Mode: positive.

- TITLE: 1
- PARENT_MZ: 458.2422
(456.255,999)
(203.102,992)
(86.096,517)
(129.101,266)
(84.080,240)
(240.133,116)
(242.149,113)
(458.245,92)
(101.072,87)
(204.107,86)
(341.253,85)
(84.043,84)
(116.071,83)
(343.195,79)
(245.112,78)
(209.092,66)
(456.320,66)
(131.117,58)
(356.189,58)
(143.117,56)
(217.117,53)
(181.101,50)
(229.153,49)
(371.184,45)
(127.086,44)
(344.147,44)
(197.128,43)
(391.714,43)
Low-mass fragments fit 116.071 C5H10NO2+, 86.096 C5H12N+, 84.080 C5H10N+. Often a marker: 86.096 (leucine or isoleucine immonium), 84.080 (lysine or pipecolate immonium); isomers are possible. Retention time: 1.3 min.

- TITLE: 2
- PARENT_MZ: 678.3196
(678.318,999) = C29H44N9O10+ (precursor)
(235.082,868)
(304.104,639)
(322.114,384)
(244.128,276)
(190.061,255) = C9H8N3O2+
(435.198,227)
(217.072,149)
(147.076,140) = C5H11N2O3+
(236.084,125)
(417.186,113)
(294.121,112)
(189.077,97)
(305.106,84)
(407.202,79)
(165.076,77)
(389.195,76)
(193.071,71)
(323.119,55)
(130.048,52)
(110.070,45) = C5H8N3+
(436.202,36)
(227.104,32)
(259.083,30)
(218.059,29)
(245.132,27)
(295.124,25)
(219.085,22)
Tentative composition C29H44N9O10+. Retention time: 1.4 min.

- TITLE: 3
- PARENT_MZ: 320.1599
(320.159,999) = C16H22N3O4+ (precursor)
(155.080,962) = C7H11N2O2+
(286.161,731)
(171.100,620) = C9H15O3+
(173.092,538) = C7H13N2O3+
(244.169,391)
(120.080,379)
(84.080,314) = C5H10N+
(223.107,314) = C11H15N2O3+ (loss of C5H7NO)
(129.102,289)
(173.128,259) = C8H17N2O2+
(86.096,231) = C5H12N+
(127.086,213) = C6H11N2O+
(255.115,190)
(110.071,173) = C5H8N3+
(86.059,162) = C4H8NO+
(243.147,143) = C15H19N2O+ (loss of CH3NO3)
(159.112,137) = C7H15N2O2+
(227.117,125) = C14H15N2O+ (loss of C2H7NO3)
(145.047,120)
(102.055,116) = C4H8NO2+
(175.121,113) = C11H15N2+
(166.082,109) = C4H12N3O4+
(245.168,107)
(84.043,106) = C4H6NO+
(116.071,97) = C5H10NO2+
(258.116,97)
(173.055,95) = C6H9N2O4+
Likely formula C16H21N3O4 ([M+H]+, ion C16H22N3O4+). A better scan would help confirm this. Retention time: 1.7 min.
Structure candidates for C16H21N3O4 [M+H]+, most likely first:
Phe-Pro-Gly, NC(Cc1ccccc1)C(=O)N1CCCC1C(=O)NCC(=O)O 0.10
other 0.90

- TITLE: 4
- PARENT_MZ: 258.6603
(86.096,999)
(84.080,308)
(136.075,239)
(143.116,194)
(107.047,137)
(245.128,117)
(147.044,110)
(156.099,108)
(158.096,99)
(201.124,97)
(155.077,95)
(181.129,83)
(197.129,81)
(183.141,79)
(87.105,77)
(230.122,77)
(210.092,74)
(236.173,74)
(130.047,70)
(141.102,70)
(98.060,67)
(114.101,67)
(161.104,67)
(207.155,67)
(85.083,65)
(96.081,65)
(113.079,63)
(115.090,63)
No annotation. Retention time: 1.5 min.

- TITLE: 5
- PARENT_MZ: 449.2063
(104.052,999) = C4H10NS+
(247.111,853) = C10H19N2O3S+
(185.092,731) = C8H13N2O3+
(316.131,700) = C13H22N3O4S+
(116.069,538)
(203.102,533) = C8H15N2O4+
(130.086,365) = C6H12NO2+
(175.107,327) = C7H15N2O3+
(334.146,189)
(157.099,122)
(141.066,121) = C6H9N2O2+
(86.096,114) = C5H12N+
(248.114,81)
(296.194,65)
(86.059,54) = C4H8NO+
(317.135,51)
(360.690,51)
(105.054,50)
(204.107,50)
(186.099,49)
(449.203,47) = C18H33N4O7S+ (precursor)
(112.076,46) = C6H10NO+
(447.241,46)
(187.143,46) = C9H19N2O2+
(272.110,46)
(106.048,45)
(233.111,45)
(271.110,42) = C12H19N2O3S+
Tentatively CSCCC(NC(=O)C(NC(=O)C(N)C(C)O)C(C)O)C(=O)N1CCCC1C(=O)O or a related isomer (C18H32N4O7S, [M+H]+). Likely class: Carboxylic acids and derivatives. Retention time: 1.4 min.
Structure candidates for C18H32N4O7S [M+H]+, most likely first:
CSCCC(NC(=O)C(NC(=O)C(N)C(C)O)C(C)O)C(=O)N1CCCC1C(=O)O 0.53
other 0.47

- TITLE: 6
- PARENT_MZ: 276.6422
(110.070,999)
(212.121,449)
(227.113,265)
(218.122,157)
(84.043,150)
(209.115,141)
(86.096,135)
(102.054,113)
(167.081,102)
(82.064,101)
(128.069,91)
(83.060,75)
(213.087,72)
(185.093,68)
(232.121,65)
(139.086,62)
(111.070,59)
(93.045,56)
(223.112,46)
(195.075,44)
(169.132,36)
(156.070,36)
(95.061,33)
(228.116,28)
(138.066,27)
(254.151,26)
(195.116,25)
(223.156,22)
Unknown. Retention time: 1.4 min.

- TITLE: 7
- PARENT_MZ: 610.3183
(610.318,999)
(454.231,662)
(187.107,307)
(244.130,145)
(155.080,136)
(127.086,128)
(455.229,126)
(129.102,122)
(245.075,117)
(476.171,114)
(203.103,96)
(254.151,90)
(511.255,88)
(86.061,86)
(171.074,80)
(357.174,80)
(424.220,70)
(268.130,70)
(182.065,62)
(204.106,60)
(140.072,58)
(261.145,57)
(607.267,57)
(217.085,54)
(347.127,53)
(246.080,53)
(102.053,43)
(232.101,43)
Low-mass fragments fit 86.061 C4H8NO+. Retention time: 1.6 min.

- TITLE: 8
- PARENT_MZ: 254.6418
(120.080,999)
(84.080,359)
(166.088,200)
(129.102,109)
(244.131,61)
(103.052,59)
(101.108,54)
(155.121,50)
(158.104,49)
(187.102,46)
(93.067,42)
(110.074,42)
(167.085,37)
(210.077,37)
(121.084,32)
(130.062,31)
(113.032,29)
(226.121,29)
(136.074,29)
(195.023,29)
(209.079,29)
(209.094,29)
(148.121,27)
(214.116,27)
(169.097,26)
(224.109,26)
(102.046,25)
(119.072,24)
Unassigned. Retention time: 1.7 min.

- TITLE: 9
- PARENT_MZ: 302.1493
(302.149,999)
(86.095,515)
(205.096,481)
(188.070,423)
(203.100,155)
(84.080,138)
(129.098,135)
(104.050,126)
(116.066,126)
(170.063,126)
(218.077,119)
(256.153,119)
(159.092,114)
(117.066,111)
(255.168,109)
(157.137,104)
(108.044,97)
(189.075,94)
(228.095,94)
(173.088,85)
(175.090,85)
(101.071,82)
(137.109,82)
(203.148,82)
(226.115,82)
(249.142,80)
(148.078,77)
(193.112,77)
Likely formula C16H19N3O3 ([M+H]+, ion C16H20N3O3+). Retention time: 1.7 min.

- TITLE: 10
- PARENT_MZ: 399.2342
(399.234,999) = C17H31N6O5+ (precursor)
(286.150,201) = C11H20N5O4+
(209.092,74) = C10H13N2O3+
(181.097,58) = C9H13N2O2+
(84.044,52) = C4H6NO+
(86.097,45) = C5H12N+
(115.086,36) = C5H11N2O+
(129.066,35) = C5H9N2O2+
(112.085,35) = C5H10N3+
(268.141,34)
(251.113,27) = C11H15N4O3+
(95.060,26) = C5H7N2+
(132.102,23) = C6H14NO2+
(287.152,22)
(271.174,21) = C12H23N4O3+
(240.146,20) = C10H18N5O2+
(154.061,17) = C6H8N3O2+
(227.102,17) = C10H15N2O4+
(229.148,15)
(252.095,15)
(269.123,15) = C11H17N4O4+
(158.093,14)
(140.083,14)
(102.054,13)
(223.117,13) = C10H15N4O2+
(116.073,12)
(226.120,11)
(159.094,11)
Likely formula C17H30N6O5 ([M+H]+, ion C17H31N6O5+). Retention time: 1.7 min.

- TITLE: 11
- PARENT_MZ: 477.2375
(229.154,999) = C11H21N2O3+
(249.090,497)
(230.157,139)
(151.060,127)
(157.096,116) = C7H13N2O2+
(214.055,110)
(86.096,109) = C5H12N+
(477.241,103) = C20H37N4O7S+ (precursor)
(150.055,97) = C8H8NO2+
(168.065,82) = C8H10NO3+
(229.120,73)
(413.237,69) = C19H33N4O6+ (loss of CH4OS)
(129.101,63)
(243.135,46) = C11H19N2O4+
(215.136,44)
(201.122,43) = C9H17N2O3+
(250.092,42)
(120.080,41)
(230.116,41) = C14H16NO2+
(331.159,36)
(84.043,34)
(127.084,34)
(101.071,32)
(141.068,31)
(147.074,30)
(143.080,30)
(459.222,30)
(267.136,30)
Likely formula C20H36N4O7S ([M+H]+, ion C20H37N4O7S+). Likely class: Polypeptides. Retention time: 1.5 min.
Structure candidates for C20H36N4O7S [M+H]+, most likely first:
CCC(C)C(NC(=O)C1CCCN1C(=O)C(CCS(C)=O)NC(=O)C(N)C(C)O)C(=O)O (in silico) 0.08
CC(C)CC(NC(=O)C1CCCN1C(=O)C(CCS(C)=O)NC(=O)C(N)C(C)O)C(=O)O (in silico) 0.03
other 0.89

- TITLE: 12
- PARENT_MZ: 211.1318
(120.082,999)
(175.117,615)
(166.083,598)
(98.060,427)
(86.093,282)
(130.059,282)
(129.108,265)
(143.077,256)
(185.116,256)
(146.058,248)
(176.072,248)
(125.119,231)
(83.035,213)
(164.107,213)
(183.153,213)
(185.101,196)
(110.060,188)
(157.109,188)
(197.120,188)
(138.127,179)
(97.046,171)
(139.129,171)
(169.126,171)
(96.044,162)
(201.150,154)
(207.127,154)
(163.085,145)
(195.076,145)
Low-mass fragments fit 138.127 C9H16N+. Retention time: 1.5 min.

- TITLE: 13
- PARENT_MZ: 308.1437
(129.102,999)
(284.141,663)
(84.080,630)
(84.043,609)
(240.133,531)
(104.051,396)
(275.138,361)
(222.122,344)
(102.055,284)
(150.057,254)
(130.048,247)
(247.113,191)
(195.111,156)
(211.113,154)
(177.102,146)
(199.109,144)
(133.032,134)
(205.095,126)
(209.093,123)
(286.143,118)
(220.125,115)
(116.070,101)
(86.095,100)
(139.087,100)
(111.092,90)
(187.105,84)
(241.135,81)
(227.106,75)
Low-mass fragments fit 116.070 C5H10NO2+, 111.092 C6H11N2+, 102.055 C4H8NO2+, 86.095 C5H12N+, 84.080 C5H10N+. Often a marker: 84.080 (lysine or pipecolate immonium); isomers are possible. Retention time: 1.4 min.

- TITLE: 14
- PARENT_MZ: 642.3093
(642.309,999) = C27H44N7O11+ (precursor)
(217.117,306)
(169.134,298) = C9H17N2O+
(426.200,270) = C18H28N5O7+
(369.176,214)
(127.085,188) = C6H11N2O+
(470.260,133)
(274.137,132)
(155.082,119)
(341.181,116)
(254.148,82) = C12H20N3O3+
(224.100,76)
(145.061,74) = C5H9N2O3+
(256.124,67) = C6H18N5O6+
(427.197,65) = C21H31O9+
(398.195,64) = C23H28NO5+
(624.296,63) = C27H42N7O10+ (loss of H2O)
(573.223,52)
(270.110,51)
(173.056,48)
(187.107,47) = C8H15N2O3+
(323.168,45)
(171.074,45) = C5H9N5O2+•
(639.329,44)
(471.272,44)
(527.287,43)
(115.088,43)
(275.141,42)
Likely formula C27H43N7O11 ([M+H]+, ion C27H44N7O11+). Retention time: 1.7 min.

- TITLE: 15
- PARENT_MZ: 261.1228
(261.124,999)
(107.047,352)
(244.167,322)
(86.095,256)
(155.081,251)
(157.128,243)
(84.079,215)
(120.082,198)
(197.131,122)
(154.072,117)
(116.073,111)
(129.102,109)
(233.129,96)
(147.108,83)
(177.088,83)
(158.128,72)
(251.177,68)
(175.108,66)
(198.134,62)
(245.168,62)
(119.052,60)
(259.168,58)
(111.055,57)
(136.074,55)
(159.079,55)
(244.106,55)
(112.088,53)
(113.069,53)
Ion formula C14H17N2O3+; adduct and structure open. A better scan would help confirm this. Much of the strong signal is not assigned to this ion. Retention time: 1.5 min.

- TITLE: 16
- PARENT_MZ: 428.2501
(428.250,999) = C19H34N5O6+ (precursor)
(329.180,899) = C14H25N4O5+ (loss of C5H9NO)
(155.081,342) = C7H11N2O2+
(197.128,266) = C10H17N2O2+
(254.150,228) = C12H20N3O3+
(353.216,177) = C17H29N4O4+ (loss of C2H5NO2)
(325.221,160) = C16H29N4O3+
(129.101,141)
(127.086,126) = C6H11N2O+
(169.136,117)
(330.186,108)
(157.097,83) = C7H13N2O2+
(175.107,42) = C7H15N2O3+
(354.221,39)
(232.129,37) = C9H18N3O4+
(86.095,35)
(255.155,32)
(226.153,26)
(156.081,24)
(136.076,23)
(343.166,22)
(244.129,21)
(326.226,20)
(128.086,18)
(247.116,18)
(226.123,18)
(410.246,18)
(229.153,17)
Likely CC(C)C(N)C(=O)N1CCCC1C(=O)NCC(=O)NC(C(=O)NCC(=O)O)C(C)C or a close isomer (C19H33N5O6, [M+H]+). Likely class: Polypeptides. Retention time: 1.6 min.
Structure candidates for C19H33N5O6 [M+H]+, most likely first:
CC(C)C(N)C(=O)N1CCCC1C(=O)NCC(=O)NC(C(=O)NCC(=O)O)C(C)C 0.76
other 0.24

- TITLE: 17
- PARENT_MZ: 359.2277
(116.070,999) = C5H10NO2+
(129.101,700)
(110.070,639) = C5H8N3+
(86.095,600)
(289.157,377)
(187.109,294) = C11H13N3+•
(84.044,264) = C4H6NO+
(189.122,204) = C8H17N2O3+
(229.155,172) = C11H21N2O3+
(84.079,171)
(227.105,171) = C13H13N3O+•
(270.183,157)
(171.110,153)
(157.097,144) = C7H13N2O2+
(199.105,139)
(176.118,139) = C10H14N3+
(246.140,136)
(226.116,129) = C10H16N3O3+
(303.158,104)
(251.151,92)
(355.163,88)
(305.182,86) = C12H25N4O5+ (loss of C4H6)
(225.158,81) = C12H21N2O2+
(336.125,77)
(178.135,73)
(132.098,72)
(199.169,71) = C12H23O2+
(242.185,71) = C12H24N3O2+
Tentative composition C16H31N4O5+. A better scan would help confirm this. Retention time: 1.5 min.

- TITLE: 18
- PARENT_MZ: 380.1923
(380.192,999) = C17H26N5O5+ (precursor)
(249.098,799) = C11H13N4O3+
(110.071,691) = C5H8N3+
(221.103,661) = C10H13N4O2+
(176.083,358)
(267.108,84) = C11H15N4O4+
(250.102,81)
(362.179,80) = C17H24N5O4+ (loss of H2O)
(83.060,61) = C4H7N2+
(84.044,58) = C4H6NO+
(177.078,51)
(269.163,50)
(166.060,41) = C7H8N3O2+
(111.073,40)
(136.076,31)
(114.052,28)
(279.143,27)
(95.060,27)
(251.146,27)
(315.064,26)
(156.078,25)
(86.096,24)
(120.078,24)
(222.103,24)
(185.088,23)
(138.066,22)
(147.056,22)
(235.146,22)
Tentative composition C17H26N5O5+. Retention time: 1.6 min.

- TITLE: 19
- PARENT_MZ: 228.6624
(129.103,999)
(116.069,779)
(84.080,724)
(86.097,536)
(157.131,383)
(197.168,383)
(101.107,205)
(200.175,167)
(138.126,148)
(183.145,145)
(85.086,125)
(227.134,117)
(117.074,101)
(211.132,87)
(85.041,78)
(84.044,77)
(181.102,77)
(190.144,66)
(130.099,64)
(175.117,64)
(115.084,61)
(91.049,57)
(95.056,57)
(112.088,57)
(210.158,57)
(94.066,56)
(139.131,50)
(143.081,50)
Unassigned. Retention time: 1.3 min.

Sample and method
Study organism: Homo sapiens
Instrument: maXis
Study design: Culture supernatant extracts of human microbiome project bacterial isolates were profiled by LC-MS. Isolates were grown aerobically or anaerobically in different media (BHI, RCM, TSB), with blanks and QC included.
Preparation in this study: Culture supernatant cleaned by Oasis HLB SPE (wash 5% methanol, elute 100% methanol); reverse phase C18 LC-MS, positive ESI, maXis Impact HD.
Material: culture supernatant
Strain: Escherichia coli MS 145-7
Setting: aerobic
Extract: SPE, 100% methanol elution
Method: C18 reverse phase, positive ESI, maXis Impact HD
Medium: brain heart infusion broth
Study: HMP cultures full set
Tags: bacteria, cultures, gut
MassIVE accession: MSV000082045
